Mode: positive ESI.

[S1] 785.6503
- big peaks [> 30 %]: 184.0750 [C12H10NO+] 726.5928
- mid-size peaks [10–30 %]: 725.5657 767.6799
- small peaks [≤ 10 %]: 602.6087 601.6035
Assignment: C45H90N2O6P+; most likely C45H89N2O6P as [M+H]+. No structure assigned. Class: Sphingolipids. Estimated probability 0.82. Elutes at 58.3 min.

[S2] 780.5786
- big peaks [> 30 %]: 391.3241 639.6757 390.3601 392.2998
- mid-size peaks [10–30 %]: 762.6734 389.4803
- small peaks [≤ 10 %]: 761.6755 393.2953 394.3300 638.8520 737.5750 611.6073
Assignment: Best ion formula, uncertain: C45H81NO7P+. The selected precursor is its M+2 isotope peak. Elutes at 58.3 min.

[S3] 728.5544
- big peaks [> 30 %]: 390.2782 [C27H36NO+]
- mid-size peaks [10–30 %]: 339.3428 710.6191
- small peaks [≤ 10 %]: 587.6102 364.3072 365.3469 390.9489
Assignment: Likely the lipid PE 36:1 (C41H80NO8P, [M+H-H2O]+). Estimated probability 0.74. Elutes at 58.3 min.

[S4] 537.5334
- big peaks [> 30 %]: 282.2784 [C18H36NO+] 299.3049 [C18H39N2O+]
- mid-size peaks [10–30 %]: 281.2944 [C18H37N2+]
- small peaks [≤ 10 %]: 310.3095 [C20H40NO+] 254.2473 [C16H32NO+] 271.2738 327.3358 309.3257
Assignment: Tentatively N-[2-(hexadecanoylamino)ethyl]hexadecanamide, CCCCCCCCCCCCCCCC(=O)NCCNC(=O)CCCCCCCCCCCCCCC or a related isomer (C34H68N2O2, [M+H]+). Class: Fatty Acyls. Estimated probability 0.57. Elutes at 58.4 min.
Ranked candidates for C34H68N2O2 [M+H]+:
N-[2-(hexadecanoylamino)ethyl]hexadecanamide, CCCCCCCCCCCCCCCC(=O)NCCNC(=O)CCCCCCCCCCCCCCC: 0.57
CCCCCCCCCCCCCCCCCC(=O)NCCNC(=O)CCCCCCCCCCCCC (in silico): 0.04
other: 0.39

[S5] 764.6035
- big peaks [> 30 %]: 184.0388 [C11H6NO2+]
- mid-size peaks [10–30 %]: 185.0486 186.0547
- small peaks [≤ 10 %]: 378.3219
Assignment: Best ion formula, uncertain: C45H82NO8+. Elutes at 58.4 min.

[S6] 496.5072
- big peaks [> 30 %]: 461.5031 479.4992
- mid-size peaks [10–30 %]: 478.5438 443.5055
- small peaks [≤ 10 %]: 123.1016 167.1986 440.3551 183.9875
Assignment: Best ion formula, uncertain: C32H66NO2+. This scan alone may not settle the call. Some main peaks are unassigned, so the spectrum may be mixed. Elutes at 58.7 min.

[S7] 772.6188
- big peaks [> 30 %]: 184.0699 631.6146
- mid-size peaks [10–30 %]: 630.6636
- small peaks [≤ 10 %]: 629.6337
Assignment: Best ion formula, uncertain: C44H87NO7P+. Elutes at 58.9 min.

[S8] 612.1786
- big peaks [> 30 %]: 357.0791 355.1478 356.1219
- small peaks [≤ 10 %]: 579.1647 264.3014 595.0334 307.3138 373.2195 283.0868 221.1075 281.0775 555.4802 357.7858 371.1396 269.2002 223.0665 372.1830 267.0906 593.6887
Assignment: Likely siloxane background ion. This scan alone may not settle the call. Estimated probability 0.92. Elutes at 58.9 min.

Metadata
Organism: Homo sapiens
Instrument: LTQ Orbitrap Velos
Time: 24 h
Method: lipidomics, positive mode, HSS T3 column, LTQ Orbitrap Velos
Extract: MPLEx chloroform phase (lipids)
Treatment: icMERS-CoV infection
Material: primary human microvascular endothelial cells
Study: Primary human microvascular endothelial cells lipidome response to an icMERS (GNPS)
